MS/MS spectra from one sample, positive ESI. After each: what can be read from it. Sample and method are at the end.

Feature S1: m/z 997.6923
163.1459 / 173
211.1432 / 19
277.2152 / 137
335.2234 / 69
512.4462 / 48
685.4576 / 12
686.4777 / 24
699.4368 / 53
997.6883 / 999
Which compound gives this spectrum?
Tentative composition C57H98NaO12+. tR 1436 s.
Peak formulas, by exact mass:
- 997.6883 precursor
- 699.4368 C39H64NaO9+
- 685.4576 C39H66NaO8+
- 335.2234 C20H31O4+

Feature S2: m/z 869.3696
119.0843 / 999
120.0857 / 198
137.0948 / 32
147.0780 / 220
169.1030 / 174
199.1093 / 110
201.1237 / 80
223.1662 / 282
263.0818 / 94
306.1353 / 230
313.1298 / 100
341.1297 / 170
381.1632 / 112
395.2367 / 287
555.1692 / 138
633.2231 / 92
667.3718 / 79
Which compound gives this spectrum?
C53H59O7P2+; most likely C53H58O7P2 as [M+H]+. No structure assigned. This scan alone may not settle the call. tR 1417 s.
Peak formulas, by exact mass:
- 119.0843 C9H11+
Possible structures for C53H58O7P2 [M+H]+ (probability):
- CC(C)(c1ccccc1)c1ccc(OP2OCC3(CO2)COP(=O)(Oc2ccc(C(C)(C)c4ccccc4)cc2C(C)(C)c2ccccc2)OC3)c(C(C)(C)c2ccccc2)c1 (in silico), p=0.11
- none of these, p=0.89

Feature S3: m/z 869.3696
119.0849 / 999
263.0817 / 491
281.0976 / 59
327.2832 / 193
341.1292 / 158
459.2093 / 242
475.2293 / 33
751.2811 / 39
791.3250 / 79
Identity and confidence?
Tentative composition C53H59O7P2+. tR 1450 s.
Peak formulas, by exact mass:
- 791.3250 C47H53O7P2+ loss of C6H6
- 119.0849 C9H11+

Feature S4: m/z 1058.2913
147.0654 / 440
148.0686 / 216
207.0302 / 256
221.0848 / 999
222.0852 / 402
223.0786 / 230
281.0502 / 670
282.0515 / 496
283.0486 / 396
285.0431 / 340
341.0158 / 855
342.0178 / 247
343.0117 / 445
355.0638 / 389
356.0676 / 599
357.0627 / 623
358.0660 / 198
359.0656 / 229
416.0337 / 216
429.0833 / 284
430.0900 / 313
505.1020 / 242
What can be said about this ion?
Likely siloxane background ion. This scan alone may not settle the call. tR 1501 s.

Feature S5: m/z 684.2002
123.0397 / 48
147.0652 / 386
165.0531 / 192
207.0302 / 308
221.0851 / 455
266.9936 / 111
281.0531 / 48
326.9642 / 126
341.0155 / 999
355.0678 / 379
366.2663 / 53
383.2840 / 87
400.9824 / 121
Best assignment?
Likely siloxane background ion. tR 1497 s.

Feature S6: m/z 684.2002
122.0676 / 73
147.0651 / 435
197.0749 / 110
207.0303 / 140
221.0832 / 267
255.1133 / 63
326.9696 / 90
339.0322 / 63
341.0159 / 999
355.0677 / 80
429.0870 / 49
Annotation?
Likely siloxane background ion. tR 1492 s.

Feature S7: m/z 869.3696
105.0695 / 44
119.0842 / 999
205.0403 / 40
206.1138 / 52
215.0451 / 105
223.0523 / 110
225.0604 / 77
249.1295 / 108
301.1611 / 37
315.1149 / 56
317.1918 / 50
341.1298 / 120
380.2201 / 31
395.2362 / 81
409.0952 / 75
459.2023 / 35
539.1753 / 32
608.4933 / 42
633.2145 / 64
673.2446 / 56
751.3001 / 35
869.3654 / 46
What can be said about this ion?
Tentative composition C53H59O7P2+. This scan alone may not settle the call. tR 1427 s.
Peak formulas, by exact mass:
- 869.3654 precursor
- 215.0451 C9H12O4P+
- 119.0842 C9H11+
- 105.0695 C8H9+
Possible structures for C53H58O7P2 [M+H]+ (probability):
- CC(C)(c1ccccc1)c1ccc(OP2OCC3(CO2)COP(=O)(Oc2ccc(C(C)(C)c4ccccc4)cc2C(C)(C)c2ccccc2)OC3)c(C(C)(C)c2ccccc2)c1 (in silico), p=0.10
- none of these, p=0.90

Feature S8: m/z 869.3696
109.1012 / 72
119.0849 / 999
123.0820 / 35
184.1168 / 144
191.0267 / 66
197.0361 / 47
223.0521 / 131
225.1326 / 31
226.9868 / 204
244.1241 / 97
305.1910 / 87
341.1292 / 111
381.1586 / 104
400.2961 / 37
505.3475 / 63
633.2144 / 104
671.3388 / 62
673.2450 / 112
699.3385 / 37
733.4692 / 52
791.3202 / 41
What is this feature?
Low-mass fragments fit 119.0849 C9H11+, 109.1012 C8H13+. Formula: undetermined. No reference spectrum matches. tR 1452 s.

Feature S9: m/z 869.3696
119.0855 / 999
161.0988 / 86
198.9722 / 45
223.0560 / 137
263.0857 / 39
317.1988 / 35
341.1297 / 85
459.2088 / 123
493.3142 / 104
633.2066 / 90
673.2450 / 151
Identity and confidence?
Tentative composition C53H59O7P2+. tR 1420 s.
Peak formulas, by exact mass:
- 119.0855 C9H11+

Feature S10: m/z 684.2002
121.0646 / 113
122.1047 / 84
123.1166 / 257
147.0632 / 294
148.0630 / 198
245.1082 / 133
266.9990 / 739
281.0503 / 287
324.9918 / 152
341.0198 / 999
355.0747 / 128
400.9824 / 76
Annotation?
Likely siloxane background ion. This scan alone may not settle the call. tR 1423 s.

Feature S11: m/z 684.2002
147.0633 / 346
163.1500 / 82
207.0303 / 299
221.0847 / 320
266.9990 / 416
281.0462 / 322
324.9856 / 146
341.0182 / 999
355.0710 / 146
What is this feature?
Likely siloxane background ion. tR 1440 s.

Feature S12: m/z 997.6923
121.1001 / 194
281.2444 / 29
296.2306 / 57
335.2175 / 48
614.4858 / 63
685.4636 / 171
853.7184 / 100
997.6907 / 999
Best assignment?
Tentative composition C57H98NaO12+. tR 1439 s.
Peak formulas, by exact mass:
- 997.6907 precursor
- 121.1001 C9H13+

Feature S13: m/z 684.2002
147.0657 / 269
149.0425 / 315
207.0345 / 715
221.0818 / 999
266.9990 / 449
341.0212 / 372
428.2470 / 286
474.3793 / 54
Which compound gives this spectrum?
Likely siloxane background ion. This scan alone may not settle the call. tR 1489 s.

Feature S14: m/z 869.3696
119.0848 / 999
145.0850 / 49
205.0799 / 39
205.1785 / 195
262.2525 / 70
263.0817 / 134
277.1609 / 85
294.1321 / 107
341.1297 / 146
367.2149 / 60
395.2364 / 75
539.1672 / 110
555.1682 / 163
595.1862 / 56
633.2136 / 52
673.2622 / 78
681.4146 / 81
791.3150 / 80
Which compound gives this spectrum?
Tentative composition C53H59O7P2+. This scan alone may not settle the call. tR 1425 s.
Peak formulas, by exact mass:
- 673.2622 C42H43O4P2+ loss of C11H16O3
- 205.1785 C11H25O3+
- 145.0850 C7H13O3+
- 119.0848 C9H11+
Possible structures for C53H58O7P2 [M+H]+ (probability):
- CC(C)(c1ccccc1)c1ccc(OP2OCC3(CO2)COP(=O)(Oc2ccc(C(C)(C)c4ccccc4)cc2C(C)(C)c2ccccc2)OC3)c(C(C)(C)c2ccccc2)c1 (in silico), p=0.10
- none of these, p=0.90

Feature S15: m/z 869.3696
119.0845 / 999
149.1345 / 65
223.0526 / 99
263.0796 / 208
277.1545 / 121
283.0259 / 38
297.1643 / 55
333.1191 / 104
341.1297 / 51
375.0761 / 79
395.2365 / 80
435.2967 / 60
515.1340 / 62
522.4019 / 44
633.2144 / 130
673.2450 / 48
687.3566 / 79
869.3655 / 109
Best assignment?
Tentative composition C53H59O7P2+. tR 1466 s.
Peak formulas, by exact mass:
- 869.3655 precursor
- 333.1191 C11H27O7P2+
- 297.1643 C23H21+
- 277.1545 C13H26O4P+
- 263.0796 C7H21O6P2+
- 119.0845 C9H11+

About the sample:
Source: Oldenlandia diffusa
Instrument: 6545 Q-TOF LC/MS
Preparation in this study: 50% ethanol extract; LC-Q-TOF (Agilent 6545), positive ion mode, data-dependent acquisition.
Run details: extract: 50% ethanol; material: herbal medicine (traditional Chinese medicine) extract
Data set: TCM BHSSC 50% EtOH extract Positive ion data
Tags: TCM, 50% EtOH extract
MassIVE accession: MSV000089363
